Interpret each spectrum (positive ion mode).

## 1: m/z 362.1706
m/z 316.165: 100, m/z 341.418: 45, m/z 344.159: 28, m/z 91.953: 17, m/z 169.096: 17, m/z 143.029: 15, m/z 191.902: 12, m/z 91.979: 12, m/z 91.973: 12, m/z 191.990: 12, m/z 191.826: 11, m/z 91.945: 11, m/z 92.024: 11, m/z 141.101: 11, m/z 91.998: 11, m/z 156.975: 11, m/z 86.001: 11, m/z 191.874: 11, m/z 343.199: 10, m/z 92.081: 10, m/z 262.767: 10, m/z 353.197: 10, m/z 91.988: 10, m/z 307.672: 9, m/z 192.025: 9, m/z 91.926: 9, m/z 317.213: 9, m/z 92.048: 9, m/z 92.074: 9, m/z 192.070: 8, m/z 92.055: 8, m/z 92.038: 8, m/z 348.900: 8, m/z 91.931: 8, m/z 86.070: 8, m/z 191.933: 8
Losses from the precursor: H2O to 344.159, CH2O2 to 316.165. Assigned ions: 344.159 C18H22N3O4+, 316.165 C17H22N3O3+, 169.096 C8H13N2O2+, 141.101 C7H13N2O+, 92.024 C4H2N3+, 91.998 CH2NO4+. Ion C18H24N3O5+, likely [M+H]+ of C18H23N3O5; structure open. Estimated probability 0.80. It comes off at 5.9 min.

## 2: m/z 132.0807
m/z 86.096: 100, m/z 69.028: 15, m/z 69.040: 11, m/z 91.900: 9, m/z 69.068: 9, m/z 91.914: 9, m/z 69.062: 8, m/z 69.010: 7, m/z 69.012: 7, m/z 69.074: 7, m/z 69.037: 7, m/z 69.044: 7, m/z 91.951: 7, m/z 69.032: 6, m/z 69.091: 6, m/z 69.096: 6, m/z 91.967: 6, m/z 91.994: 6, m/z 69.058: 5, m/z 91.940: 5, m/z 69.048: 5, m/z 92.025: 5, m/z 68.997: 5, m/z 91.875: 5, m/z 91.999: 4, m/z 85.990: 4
Ion formula probably C9H10N+. A better scan would help confirm this. Much of the strong signal is not assigned to this ion. It comes off at 3.8 min.

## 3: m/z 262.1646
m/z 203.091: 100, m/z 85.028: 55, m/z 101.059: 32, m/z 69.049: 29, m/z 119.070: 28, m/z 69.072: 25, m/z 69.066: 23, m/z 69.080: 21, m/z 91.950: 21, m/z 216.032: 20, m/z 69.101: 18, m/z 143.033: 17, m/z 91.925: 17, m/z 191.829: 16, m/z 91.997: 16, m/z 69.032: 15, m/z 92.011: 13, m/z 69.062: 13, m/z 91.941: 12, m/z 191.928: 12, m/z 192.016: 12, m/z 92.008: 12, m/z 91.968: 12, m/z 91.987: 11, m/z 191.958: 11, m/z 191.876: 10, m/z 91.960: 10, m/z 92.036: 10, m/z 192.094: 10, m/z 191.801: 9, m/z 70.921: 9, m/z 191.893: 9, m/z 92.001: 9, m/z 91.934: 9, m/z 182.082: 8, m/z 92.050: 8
Losses from the precursor: C3H9N to 203.091. Peaks explained: 203.091 C9H15O5+, 101.059 C5H9O2+, 85.028 C4H5O2+. Ion formula probably C12H24NO5+. Much of the strong signal is not assigned to this ion. It comes off at 2.5 min.

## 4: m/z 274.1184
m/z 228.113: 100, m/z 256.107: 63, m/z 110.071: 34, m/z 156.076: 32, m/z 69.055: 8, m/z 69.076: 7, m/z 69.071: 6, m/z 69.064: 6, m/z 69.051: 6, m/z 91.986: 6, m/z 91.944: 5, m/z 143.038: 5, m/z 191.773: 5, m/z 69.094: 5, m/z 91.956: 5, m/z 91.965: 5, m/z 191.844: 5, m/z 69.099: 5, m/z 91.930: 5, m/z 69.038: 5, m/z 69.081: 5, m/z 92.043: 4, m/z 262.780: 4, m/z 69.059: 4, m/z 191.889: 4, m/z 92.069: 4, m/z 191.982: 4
Losses from the precursor: H2O to 256.107, CH2O2 to 228.113. Ion C14H16N3O3+, likely [M+H]+ of C14H15N3O3; structure open. A better scan would help confirm this. Estimated probability 0.76. It comes off at 3.3 min.

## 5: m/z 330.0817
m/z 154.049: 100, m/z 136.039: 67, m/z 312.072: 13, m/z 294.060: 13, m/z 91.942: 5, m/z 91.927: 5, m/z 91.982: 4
Losses from the precursor: H2O to 312.072, 2 H2O to 294.060, C6H8O6 to 154.049. The ion is C13H16NO9+. A better scan would help confirm this. Estimated probability 0.95. It comes off at 3.6 min.

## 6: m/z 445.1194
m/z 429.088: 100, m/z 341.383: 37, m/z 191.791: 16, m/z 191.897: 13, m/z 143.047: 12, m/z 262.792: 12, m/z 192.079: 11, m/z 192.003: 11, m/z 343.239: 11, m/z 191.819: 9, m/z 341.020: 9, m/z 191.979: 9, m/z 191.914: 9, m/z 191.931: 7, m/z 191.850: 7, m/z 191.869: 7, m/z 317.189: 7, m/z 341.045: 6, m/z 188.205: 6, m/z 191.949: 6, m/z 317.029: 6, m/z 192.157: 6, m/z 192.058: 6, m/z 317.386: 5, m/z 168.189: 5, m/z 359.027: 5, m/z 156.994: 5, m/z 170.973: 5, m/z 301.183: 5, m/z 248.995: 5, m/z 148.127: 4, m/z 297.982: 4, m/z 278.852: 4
Reads as siloxane background ion. A better scan would help confirm this. Estimated probability 0.93. It comes off at 3.0 min.

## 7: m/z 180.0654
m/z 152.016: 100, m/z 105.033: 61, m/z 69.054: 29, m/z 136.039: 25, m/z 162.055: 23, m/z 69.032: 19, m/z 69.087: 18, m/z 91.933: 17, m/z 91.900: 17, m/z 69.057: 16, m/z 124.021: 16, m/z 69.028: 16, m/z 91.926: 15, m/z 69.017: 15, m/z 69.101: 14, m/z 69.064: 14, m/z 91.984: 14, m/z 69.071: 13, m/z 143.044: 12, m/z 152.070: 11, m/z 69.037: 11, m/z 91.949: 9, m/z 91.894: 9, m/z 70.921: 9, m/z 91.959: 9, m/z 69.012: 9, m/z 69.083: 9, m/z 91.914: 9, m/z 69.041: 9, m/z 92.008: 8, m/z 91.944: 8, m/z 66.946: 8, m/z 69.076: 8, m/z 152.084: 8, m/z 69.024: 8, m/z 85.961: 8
Losses from the precursor: H2O to 162.055, CO to 152.070, C2H5NO2 to 105.033. Ion C9H10NO3+, likely [M+H]+ of C9H9NO3; structure open. Much of the strong signal is not assigned to this ion. It comes off at 1.9 min.

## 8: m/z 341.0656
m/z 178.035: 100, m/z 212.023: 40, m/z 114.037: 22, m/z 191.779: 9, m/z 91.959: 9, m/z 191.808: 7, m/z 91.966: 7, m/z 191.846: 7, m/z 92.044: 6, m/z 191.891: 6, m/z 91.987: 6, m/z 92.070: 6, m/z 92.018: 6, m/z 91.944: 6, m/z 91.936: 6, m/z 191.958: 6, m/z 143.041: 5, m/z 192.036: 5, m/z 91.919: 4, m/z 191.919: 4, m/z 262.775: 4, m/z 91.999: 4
Losses from the precursor: C5H7NO3 to 212.023. Assigned ions: 212.023 C6H14NOS3+, 178.035 C6H12NOS2+, 114.037 C5H8NS+. Ion C11H21N2O4S3+, likely [M+H]+ of C11H20N2O4S3; structure open. Class: Carboxylic acids and derivatives. Estimated probability 0.83. It comes off at 4.8 min.
Structure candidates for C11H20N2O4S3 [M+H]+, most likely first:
  Thujan-3-ol, CC(=O)NC(CSC(S)=NCCCC[S+](C)[O-])C(=O)O (0.38)
  CSC(=NCCC[S+](C)[O-])SCC(NC(C)=O)C(=O)O (in silico) (0.06)
  not listed (0.56)

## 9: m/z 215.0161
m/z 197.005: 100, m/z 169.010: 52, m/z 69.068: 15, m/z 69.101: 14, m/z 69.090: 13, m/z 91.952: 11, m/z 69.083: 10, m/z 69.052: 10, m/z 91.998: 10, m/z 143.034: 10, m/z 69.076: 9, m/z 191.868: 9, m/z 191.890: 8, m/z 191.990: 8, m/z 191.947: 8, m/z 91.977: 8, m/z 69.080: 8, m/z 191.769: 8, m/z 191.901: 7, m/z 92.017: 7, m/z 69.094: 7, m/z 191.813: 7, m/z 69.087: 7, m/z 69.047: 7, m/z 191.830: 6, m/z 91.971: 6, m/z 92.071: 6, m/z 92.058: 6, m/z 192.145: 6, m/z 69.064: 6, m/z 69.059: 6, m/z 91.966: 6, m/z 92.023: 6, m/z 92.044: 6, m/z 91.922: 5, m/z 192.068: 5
Losses from the precursor: H2O to 197.005, CH2O2 to 169.010. Assigned ions: 197.005 C6H6NaO6+, 169.010 C5H6NaO5+. [M+Na]+ of C6H8O7; best candidate, uncertain: Citric acid, O=C(O)CC(O)(CC(=O)O)C(=O)O. Estimated probability 0.57. It comes off at 1.1 min.
Structure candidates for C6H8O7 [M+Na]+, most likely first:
  Citric acid, O=C(O)CC(O)(CC(=O)O)C(=O)O (0.57)
  not listed (0.43)

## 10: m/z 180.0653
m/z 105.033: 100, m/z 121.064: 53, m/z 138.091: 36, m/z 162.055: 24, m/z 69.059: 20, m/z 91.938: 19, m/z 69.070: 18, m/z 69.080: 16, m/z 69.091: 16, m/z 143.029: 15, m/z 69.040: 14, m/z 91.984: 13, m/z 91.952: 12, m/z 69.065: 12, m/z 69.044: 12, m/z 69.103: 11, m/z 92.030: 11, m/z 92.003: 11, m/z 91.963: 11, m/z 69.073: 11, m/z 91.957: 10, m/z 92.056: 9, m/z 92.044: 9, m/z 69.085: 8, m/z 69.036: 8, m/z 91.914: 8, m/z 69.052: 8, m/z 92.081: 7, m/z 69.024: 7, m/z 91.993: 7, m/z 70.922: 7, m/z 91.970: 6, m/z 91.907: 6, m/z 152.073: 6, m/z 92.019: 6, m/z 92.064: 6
Losses from the precursor: H2O to 162.055, C2H5NO2 to 105.033. Assigned ions: 162.055 C9H8NO2+, 121.064 C8H9O+, 105.033 C7H5O+. Ion C9H10NO3+, likely [M+H]+ of C9H9NO3; structure open. Much of the strong signal is not assigned to this ion. It comes off at 3.5 min.

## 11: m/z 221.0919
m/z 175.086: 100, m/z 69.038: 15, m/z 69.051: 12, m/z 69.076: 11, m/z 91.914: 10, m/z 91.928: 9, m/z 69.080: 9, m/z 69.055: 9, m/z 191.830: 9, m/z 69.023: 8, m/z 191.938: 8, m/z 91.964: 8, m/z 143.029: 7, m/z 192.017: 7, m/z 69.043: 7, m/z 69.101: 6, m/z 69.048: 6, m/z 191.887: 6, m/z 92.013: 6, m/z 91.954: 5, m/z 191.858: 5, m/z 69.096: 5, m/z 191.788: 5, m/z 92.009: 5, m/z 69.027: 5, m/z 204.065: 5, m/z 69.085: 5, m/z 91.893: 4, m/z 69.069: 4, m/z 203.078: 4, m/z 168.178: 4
Losses from the precursor: CH2O2 to 175.086. Peaks explained: 204.065 C11H10NO3+, 175.086 C10H11N2O+. Ion C11H13N2O3+, likely [M+H]+ of C11H12N2O3; structure open. Estimated probability 0.81. It comes off at 2.3 min.

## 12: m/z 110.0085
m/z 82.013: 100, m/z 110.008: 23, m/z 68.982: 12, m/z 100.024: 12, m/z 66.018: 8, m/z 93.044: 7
Reads as magnesium adduct ion (MgC3H4NO2+). Estimated probability 0.71. It comes off at 0.9 min.

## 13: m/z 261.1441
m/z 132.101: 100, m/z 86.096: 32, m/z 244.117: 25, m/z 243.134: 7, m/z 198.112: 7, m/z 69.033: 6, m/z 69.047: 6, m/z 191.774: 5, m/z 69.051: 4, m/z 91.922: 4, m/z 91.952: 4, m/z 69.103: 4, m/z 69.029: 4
Losses from the precursor: NH3 to 244.117, C5H7NO3 to 132.101. Fragments: 244.117 C11H18NO5+, 243.134 C11H19N2O4+, 132.101 C6H14NO2+, 86.096 C5H12N+. [M+H]+ of C11H20N2O5; a weak lead is gamma-Glutamylleucine, CC(C)CC(NC(=O)CCC(N)C(=O)O)C(=O)O or something close to it. Class: Carboxylic acids and derivatives. Estimated probability 0.58. It comes off at 3.9 min.
Structure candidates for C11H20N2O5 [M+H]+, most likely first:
  gamma-Glutamylleucine, CC(C)CC(NC(=O)CCC(N)C(=O)O)C(=O)O (0.41)
  gamma-Glu-Ile, CCC(C)C(NC(=O)CCC(N)C(=O)O)C(=O)O (0.26)
  not listed (0.33)

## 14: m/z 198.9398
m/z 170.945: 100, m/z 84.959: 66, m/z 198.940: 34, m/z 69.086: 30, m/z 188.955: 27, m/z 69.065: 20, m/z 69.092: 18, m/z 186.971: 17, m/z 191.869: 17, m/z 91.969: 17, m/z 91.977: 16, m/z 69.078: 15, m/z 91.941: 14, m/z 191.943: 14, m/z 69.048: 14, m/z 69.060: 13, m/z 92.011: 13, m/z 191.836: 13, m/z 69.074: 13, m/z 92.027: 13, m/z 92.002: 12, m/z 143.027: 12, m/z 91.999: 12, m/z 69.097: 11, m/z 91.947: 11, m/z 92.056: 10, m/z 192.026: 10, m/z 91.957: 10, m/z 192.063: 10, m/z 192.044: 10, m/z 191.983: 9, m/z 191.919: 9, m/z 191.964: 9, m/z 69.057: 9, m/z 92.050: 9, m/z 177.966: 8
Reads as inorganic or metal-containing ion. A better scan would help confirm this. Estimated probability 0.78. It comes off at 0.9 min.

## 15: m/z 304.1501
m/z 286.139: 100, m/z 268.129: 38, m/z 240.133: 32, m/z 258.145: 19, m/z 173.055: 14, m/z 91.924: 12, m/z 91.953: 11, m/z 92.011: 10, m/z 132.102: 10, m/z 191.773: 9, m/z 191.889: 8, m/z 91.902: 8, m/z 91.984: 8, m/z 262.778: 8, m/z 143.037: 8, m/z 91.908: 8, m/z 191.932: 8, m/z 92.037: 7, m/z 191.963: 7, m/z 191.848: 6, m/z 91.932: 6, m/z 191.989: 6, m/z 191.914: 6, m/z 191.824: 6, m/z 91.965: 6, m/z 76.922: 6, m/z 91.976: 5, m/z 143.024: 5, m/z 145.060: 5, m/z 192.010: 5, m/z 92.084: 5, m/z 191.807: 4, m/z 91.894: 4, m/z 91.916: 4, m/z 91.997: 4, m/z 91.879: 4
Losses from the precursor: H2O to 286.139, 2 H2O to 268.129, CH2O2 to 258.145, CH2O2 + H2O to 240.133. Ion formula probably C12H22N3O6+. A better scan would help confirm this. Estimated probability 0.86. It comes off at 3.7 min.
Structure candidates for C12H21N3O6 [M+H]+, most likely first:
  1,3,5-tris(2-hydroxypropyl)-1,3,5-triazinane-2,4,6-trione, CC(O)Cn1c(=O)n(CC(C)O)c(=O)n(CC(C)O)c1=O (0.15)
  not listed (0.85)

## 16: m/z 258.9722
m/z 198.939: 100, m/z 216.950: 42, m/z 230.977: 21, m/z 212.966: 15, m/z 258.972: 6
Reads as inorganic or metal-containing ion. Estimated probability 0.80. It comes off at 0.8 min.

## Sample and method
Organism: Homo sapiens
MS platform: LTQ Orbitrap
Treatment: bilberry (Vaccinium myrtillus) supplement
Time: 48 h
Method: positive ionization, DDA, LTQ Orbitrap
Material: urine
Study: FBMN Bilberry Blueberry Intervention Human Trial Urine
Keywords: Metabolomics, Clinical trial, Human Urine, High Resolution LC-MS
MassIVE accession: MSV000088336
